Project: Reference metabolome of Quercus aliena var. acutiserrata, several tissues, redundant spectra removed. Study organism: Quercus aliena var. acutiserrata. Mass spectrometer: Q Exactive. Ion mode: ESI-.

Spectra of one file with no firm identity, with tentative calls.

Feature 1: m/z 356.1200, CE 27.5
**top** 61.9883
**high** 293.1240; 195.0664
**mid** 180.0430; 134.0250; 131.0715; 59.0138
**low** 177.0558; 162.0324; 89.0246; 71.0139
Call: Candidate ion formulas, none certain: C12H22NO11- 0.79. Under C12H22NO11-: peaks explained: 195.0664 C10H11O4-, 134.0250 C7H4NO2-, 131.0715 C6H11O3-, 59.0138 C2H3O2-.

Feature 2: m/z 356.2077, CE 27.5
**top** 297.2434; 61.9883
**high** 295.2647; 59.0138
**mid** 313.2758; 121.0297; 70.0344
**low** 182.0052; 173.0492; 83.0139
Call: Best ion formula, uncertain: C18H30NO6-. Confidence 0.68.
Peak assignments: 59.0138 = C2H3O2- | 121.0297 = C7H5O2-

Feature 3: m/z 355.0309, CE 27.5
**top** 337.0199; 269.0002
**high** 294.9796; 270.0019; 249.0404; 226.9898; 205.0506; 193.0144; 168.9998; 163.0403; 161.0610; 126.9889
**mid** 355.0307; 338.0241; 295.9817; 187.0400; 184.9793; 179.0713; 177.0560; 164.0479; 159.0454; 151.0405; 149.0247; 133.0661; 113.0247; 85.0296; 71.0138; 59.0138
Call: [M-H]- of C14H12O11; best candidate, uncertain: Chebulic acid, O=C(O)CC(C(=O)O)C1c2c(cc(O)c(O)c2O)C(=O)OC1C(=O)O. Class: Benzene and substituted derivatives. Confidence 0.53.
Peak assignments: 59.0138 = C2H3O2- | 71.0138 = C3H3O2- | 85.0296 = C4H5O2- | 113.0247 = C5H5O3- | 126.9889 = CH3O7- | 149.0247 = C8H5O3- | 151.0405 = C8H7O3- | 159.0454 = C10H7O2- | 161.0610 = C10H9O2- | 163.0403 = C9H7O3- | 168.9998 = C3H5O8- | 177.0560 = C10H9O3- | 187.0400 = C11H7O3- | 193.0144 = C9H5O5- | 205.0506 = C11H9O4- | 249.0404 = C12H9O6- | 337.0199 = C14H9O10- | 355.0307 = precursor
Ranked candidates for C14H12O11 [M-H]-: Chebulic acid, O=C(O)CC(C(=O)O)C1c2c(cc(O)c(O)c2O)C(=O)OC1C(=O)O, p=0.53 | not listed, p=0.47
